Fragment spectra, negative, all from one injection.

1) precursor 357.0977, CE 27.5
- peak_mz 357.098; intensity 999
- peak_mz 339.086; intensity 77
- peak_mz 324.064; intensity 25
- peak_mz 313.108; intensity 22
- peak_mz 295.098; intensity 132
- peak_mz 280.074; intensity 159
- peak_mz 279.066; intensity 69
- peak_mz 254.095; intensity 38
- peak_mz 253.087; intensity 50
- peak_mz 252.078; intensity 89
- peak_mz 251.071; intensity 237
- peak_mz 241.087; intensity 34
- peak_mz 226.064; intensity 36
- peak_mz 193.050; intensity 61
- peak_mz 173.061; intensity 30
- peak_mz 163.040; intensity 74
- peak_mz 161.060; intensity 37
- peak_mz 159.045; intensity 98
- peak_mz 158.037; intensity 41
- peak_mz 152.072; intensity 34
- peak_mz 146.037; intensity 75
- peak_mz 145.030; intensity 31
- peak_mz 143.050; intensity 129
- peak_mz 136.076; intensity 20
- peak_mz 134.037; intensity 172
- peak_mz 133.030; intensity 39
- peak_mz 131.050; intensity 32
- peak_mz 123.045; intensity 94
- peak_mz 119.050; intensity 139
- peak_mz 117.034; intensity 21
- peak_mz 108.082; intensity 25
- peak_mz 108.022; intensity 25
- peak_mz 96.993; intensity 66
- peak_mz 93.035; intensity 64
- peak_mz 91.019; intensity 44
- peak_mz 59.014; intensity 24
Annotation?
Ion formula C19H17O7-; adduct and structure open.
Peaks:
m/z 59.014 C2H3O2-
m/z 93.035 C6H5O-
m/z 96.993 C4HO3-
m/z 108.022 C6H4O2-•
m/z 117.034 C8H5O-
m/z 119.050 C8H7O-
m/z 123.045 C7H7O2-
m/z 131.050 C9H7O-
m/z 133.030 C8H5O2-
m/z 134.037 C8H6O2-•
m/z 143.050 C10H7O-
m/z 145.030 C9H5O2-
m/z 146.037 C9H6O2-•
m/z 158.037 C10H6O2-•
m/z 159.045 C10H7O2-
m/z 161.060 C10H9O2-
m/z 163.040 C9H7O3-
m/z 173.061 C11H9O2-
m/z 193.050 C10H9O4-
m/z 226.064 C14H10O3-•
m/z 241.087 C15H13O3-
m/z 279.066 C17H11O4-
m/z 295.098 C18H15O4-
m/z 357.098 C19H17O7- (precursor)

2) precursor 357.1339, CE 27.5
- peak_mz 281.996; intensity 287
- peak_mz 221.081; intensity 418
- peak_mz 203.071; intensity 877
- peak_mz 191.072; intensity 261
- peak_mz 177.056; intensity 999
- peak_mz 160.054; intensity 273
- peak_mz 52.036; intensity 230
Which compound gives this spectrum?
Best ion formula, uncertain: C20H21O6-.

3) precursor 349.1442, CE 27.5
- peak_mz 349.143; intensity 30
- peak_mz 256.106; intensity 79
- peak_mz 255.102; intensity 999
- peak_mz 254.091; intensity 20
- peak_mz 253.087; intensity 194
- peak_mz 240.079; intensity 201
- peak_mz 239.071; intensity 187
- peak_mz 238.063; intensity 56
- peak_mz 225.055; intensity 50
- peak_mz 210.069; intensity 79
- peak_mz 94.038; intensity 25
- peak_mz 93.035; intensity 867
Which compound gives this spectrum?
Best ion formula, uncertain: C22H21O4-.
Peaks:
m/z 93.035 C6H5O-
m/z 239.071 C15H11O3-
m/z 253.087 C16H13O3-
m/z 349.143 C22H21O4- (precursor)

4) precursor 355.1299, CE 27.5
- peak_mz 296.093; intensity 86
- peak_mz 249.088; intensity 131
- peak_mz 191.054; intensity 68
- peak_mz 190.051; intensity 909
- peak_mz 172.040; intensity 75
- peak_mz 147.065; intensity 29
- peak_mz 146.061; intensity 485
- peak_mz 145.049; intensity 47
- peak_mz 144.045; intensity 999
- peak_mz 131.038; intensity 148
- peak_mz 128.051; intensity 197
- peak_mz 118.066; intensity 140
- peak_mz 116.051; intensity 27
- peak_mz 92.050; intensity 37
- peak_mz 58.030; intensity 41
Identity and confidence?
Ion C19H19N2O5-, likely [M-H]- of C19H20N2O5; structure open.
Peaks:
m/z 58.030 C2H4NO-
m/z 118.066 C8H8N-
m/z 128.051 C9H6N-
m/z 131.038 C8H5NO-•
m/z 144.045 C9H6NO-
m/z 146.061 C9H8NO-
m/z 172.040 C10H6NO2-
m/z 190.051 C10H8NO3-

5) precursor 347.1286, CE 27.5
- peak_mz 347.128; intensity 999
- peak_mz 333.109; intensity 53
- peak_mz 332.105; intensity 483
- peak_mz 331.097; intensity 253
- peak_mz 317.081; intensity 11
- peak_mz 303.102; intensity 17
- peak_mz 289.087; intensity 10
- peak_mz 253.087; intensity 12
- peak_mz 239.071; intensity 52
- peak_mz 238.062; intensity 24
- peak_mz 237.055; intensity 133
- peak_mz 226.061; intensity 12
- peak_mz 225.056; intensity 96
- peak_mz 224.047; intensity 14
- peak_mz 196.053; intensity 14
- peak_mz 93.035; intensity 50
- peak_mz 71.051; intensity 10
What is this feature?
Ion C22H19O4-, likely [M-H]- of C22H20O4; structure open.

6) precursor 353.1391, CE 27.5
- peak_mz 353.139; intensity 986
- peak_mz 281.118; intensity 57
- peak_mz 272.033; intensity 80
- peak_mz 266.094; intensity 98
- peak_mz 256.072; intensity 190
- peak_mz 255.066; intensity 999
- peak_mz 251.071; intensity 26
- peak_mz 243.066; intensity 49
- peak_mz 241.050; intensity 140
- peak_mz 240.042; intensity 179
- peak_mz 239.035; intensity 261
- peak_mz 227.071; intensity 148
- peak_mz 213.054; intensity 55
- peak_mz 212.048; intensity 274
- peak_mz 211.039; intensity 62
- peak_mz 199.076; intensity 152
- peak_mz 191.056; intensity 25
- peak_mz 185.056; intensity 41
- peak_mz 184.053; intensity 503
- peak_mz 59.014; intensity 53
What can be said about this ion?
Ion C21H21O5-, likely [M-H]- of C21H22O5; structure open.
Peaks:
m/z 59.014 C2H3O2-
m/z 184.053 C12H8O2-•
m/z 199.076 C13H11O2-
m/z 212.048 C13H8O3-•
m/z 227.071 C14H11O3-
m/z 241.050 C14H9O4-
m/z 353.139 C21H21O5- (precursor)

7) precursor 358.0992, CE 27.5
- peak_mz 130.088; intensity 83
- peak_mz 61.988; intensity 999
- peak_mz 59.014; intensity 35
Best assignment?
Small ions: 130.088 C6H12NO2-. Formula candidates: C11H20NO12- (94% of fragment height); C12H24NO7S2- (94% of fragment height).

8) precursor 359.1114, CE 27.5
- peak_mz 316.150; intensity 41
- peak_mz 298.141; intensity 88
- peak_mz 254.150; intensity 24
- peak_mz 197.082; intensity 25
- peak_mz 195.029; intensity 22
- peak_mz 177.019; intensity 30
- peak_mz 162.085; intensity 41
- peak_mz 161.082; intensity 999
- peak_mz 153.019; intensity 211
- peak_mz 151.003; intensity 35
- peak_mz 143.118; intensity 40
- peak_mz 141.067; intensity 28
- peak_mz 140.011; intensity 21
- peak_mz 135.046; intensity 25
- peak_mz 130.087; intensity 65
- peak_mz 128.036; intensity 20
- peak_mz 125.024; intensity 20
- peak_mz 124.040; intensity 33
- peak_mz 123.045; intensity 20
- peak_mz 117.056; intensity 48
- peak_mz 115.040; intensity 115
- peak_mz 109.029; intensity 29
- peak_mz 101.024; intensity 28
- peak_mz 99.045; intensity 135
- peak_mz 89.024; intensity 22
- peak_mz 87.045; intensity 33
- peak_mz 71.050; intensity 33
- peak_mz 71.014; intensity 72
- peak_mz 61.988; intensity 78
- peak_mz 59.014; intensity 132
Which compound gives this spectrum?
Small ions: 130.087 C6H12NO2-, 115.040 C5H7O3-, 99.045 C5H7O2-, 71.014 C3H3O2-, 59.014 C2H3O2-.

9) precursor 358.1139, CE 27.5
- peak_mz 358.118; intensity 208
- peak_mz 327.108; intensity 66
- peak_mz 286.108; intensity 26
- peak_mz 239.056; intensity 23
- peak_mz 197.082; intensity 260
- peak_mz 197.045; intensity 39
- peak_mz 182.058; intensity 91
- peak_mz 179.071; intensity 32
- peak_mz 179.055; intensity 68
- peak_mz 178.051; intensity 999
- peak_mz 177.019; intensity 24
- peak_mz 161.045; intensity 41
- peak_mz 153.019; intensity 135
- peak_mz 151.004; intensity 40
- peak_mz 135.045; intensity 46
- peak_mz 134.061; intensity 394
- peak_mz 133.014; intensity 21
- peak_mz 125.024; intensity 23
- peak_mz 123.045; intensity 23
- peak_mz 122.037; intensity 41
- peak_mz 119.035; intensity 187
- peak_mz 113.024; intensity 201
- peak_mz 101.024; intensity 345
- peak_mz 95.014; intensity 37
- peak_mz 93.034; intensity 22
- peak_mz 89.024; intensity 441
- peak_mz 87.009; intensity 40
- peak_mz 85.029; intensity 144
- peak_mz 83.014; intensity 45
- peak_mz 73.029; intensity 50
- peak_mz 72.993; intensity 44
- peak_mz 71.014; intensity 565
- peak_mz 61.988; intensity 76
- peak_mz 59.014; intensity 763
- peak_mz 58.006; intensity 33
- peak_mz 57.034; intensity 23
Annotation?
Ion C15H20NO9-, likely [M-H]- of C15H21NO9; structure open.
Peaks:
m/z 59.014 C2H3O2-
m/z 71.014 C3H3O2-
m/z 72.993 C2HO3-
m/z 73.029 C3H5O2-
m/z 83.014 C4H3O2-
m/z 85.029 C4H5O2-
m/z 87.009 C3H3O3-
m/z 89.024 C3H5O3-
m/z 101.024 C4H5O3-
m/z 113.024 C5H5O3-
m/z 119.035 C4H7O4-
m/z 134.061 C8H8NO-
m/z 135.045 C8H7O2-
m/z 153.019 C7H5O4-
m/z 161.045 C6H9O5-
m/z 178.051 C9H8NO3-
m/z 197.082 C10H13O4-
m/z 358.118 C15H20NO9- (precursor)
Candidates, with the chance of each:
O=C(NCCc1ccc(O)c(O)c1)OC1OC(CO)C(O)C(O)C1O as [M-H]-: 14%
O=C(NCCc1ccc(O)c(O)c1)OCC1OC(O)C(O)C(O)C1O as [M-H]-: 5%
O=C1CCn2ccc(COC3OC(CO)C(O)C(O)C3O)c21 as [M+HCOO]-: 5%
something else: 76%

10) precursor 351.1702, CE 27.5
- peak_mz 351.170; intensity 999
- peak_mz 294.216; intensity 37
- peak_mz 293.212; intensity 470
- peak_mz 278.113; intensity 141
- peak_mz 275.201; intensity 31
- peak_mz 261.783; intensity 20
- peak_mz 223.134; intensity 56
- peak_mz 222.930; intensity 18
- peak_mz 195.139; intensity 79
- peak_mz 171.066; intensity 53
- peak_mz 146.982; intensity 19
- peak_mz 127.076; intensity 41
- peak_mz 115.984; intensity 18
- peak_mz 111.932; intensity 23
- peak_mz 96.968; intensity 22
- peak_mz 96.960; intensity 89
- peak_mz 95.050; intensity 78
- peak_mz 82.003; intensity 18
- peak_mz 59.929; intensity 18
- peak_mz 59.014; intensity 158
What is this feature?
Small ions: 127.076 C7H11O2-, 95.050 C6H7O-, 59.014 C2H3O2-.

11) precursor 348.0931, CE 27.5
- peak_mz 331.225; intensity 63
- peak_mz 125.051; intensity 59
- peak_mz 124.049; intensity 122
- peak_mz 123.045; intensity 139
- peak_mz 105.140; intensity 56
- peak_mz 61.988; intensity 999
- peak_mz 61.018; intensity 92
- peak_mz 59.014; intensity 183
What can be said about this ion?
Best ion formula, uncertain: C13H18NO10-.
Peaks:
m/z 59.014 C2H3O2-
m/z 123.045 C7H7O2-

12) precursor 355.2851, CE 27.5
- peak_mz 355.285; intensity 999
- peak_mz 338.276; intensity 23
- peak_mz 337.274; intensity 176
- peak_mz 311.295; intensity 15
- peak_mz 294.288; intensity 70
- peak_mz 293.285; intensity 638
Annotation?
Ion formula C21H39O4-; adduct and structure open.

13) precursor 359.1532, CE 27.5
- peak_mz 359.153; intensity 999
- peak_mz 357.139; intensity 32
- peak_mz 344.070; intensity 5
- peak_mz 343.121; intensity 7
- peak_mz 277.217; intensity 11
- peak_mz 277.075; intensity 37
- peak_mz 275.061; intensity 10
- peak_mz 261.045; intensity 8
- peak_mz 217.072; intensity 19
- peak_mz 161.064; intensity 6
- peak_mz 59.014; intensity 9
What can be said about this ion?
Formula candidates: C17H27O6S- (70% of fragment height). Top candidate: [M-H]- of C17H28O6S. Under C17H27O6S-: fragment formulas: 277.075 C11H17O6S-, 275.061 C11H15O6S-, 261.045 C10H13O6S-, 217.072 C9H13O6-, 161.064 C7H13O2S-, 59.014 C2H3O2-.

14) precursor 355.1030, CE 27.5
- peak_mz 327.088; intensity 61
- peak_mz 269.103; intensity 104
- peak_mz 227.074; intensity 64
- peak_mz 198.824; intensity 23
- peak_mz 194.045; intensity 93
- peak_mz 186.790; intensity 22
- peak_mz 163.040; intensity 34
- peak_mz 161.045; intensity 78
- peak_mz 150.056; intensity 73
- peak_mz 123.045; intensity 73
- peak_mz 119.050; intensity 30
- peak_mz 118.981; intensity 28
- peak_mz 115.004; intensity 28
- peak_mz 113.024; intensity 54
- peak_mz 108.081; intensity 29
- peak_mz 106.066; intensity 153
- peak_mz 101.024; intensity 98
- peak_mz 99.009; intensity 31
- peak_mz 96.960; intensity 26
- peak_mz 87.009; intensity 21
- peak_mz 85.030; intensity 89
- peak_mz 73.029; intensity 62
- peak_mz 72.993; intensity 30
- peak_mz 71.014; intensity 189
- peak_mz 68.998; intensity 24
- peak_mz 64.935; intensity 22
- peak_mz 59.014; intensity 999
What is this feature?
Ion C16H19O9-, likely [M-H]- of C16H20O9; structure open.
Peaks:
m/z 59.014 C2H3O2-
m/z 71.014 C3H3O2-
m/z 73.029 C3H5O2-
m/z 85.030 C4H5O2-
m/z 101.024 C4H5O3-
m/z 113.024 C5H5O3-
m/z 123.045 C7H7O2-
m/z 161.045 C6H9O5-

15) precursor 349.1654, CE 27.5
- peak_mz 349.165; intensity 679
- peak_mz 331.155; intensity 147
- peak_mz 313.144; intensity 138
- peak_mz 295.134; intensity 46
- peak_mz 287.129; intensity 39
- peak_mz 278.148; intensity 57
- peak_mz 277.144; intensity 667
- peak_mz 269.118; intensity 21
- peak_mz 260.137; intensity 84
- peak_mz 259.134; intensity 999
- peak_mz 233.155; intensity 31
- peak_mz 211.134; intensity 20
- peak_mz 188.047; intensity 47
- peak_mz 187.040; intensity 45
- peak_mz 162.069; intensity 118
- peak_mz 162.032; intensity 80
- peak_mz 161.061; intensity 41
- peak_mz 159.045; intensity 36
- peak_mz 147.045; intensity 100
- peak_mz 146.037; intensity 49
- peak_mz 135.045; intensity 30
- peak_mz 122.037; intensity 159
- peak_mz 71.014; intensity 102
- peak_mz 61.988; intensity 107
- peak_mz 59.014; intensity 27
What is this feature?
Ion formula C19H25O6-; adduct and structure open.

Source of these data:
Organism listed for the study: Bletilla striata
Acquired on: Q Exactive
Data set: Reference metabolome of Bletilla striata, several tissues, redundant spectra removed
